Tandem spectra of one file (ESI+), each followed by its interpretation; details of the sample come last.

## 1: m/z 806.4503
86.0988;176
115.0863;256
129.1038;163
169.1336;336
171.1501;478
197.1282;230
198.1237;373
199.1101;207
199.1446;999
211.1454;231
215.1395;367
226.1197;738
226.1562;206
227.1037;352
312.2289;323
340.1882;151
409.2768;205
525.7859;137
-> Fragments with one fitting formula: 129.1038 C6H13N2O+, 115.0863 C5H11N2O+. It comes off at 3.7 min.

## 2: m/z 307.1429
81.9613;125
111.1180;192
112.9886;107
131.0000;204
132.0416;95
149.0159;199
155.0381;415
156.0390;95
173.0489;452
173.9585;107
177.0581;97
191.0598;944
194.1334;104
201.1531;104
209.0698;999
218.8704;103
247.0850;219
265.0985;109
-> Fragments with one fitting formula: 111.1180 C8H15+. It comes off at 4.0 min.

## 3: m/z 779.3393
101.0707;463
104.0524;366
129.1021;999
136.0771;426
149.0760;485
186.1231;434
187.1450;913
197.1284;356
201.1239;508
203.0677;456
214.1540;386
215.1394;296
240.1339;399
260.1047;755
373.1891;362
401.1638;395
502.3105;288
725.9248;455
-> Fragments with one fitting formula: 101.0707 C4H9N2O+. It comes off at 4.2 min.

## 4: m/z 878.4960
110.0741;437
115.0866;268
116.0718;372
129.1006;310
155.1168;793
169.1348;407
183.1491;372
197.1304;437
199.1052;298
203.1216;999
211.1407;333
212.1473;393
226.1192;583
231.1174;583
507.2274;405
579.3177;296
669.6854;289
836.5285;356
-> Fragments with one fitting formula: 116.0718 C5H10NO2+, 115.0866 C5H11N2O+. It comes off at 4.7 min.

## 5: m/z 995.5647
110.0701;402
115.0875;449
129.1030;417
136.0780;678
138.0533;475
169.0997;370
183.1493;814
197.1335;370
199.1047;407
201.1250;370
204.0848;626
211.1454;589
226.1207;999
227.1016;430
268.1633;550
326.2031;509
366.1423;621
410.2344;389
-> Fragments with one fitting formula: 115.0875 C5H11N2O+. It comes off at 4.8 min.

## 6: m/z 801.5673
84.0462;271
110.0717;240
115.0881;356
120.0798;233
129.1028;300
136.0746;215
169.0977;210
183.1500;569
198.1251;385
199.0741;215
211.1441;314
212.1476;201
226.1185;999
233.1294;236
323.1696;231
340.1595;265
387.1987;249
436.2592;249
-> Fragments with one fitting formula: 115.0881 C5H11N2O+, 84.0462 C4H6NO+. Possible markers: 84.0462 (glutamate or glutamine fragment). It comes off at 5.0 min.

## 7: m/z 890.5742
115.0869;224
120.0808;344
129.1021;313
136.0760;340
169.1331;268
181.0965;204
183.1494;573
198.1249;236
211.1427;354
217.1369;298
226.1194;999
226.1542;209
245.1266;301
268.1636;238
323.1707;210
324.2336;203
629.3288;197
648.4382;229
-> Fragments with one fitting formula: 115.0869 C5H11N2O+. It comes off at 5.1 min.

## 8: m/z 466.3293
84.0823;107 "C5H10N+"
155.0086;212
166.1693;108
172.1007;143
283.1493;171
283.1860;197
292.1302;107
294.3168;999 "C20H40N+"
295.3197;400
301.1789;107 "C12H30O6P+"
312.3267;400 "C20H42NO+"
313.3361;143
317.1237;120
350.2201;108
380.6513;118
381.2022;110
392.2972;197 "C20H43NO4P+ (loss of C3H6O2)"
466.3286;217 "C23H49NO6P+ precursor"
-> Tentatively the lipid LPE O-18:1 (C23H48NO6P, [M+H]+). It comes off at 7.4 min.

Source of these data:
Organism or sample type: Homo sapiens
Acquired on: maXis
Material: breast milk
Method: RPLC positive mode, maXis impact HD
Dataset: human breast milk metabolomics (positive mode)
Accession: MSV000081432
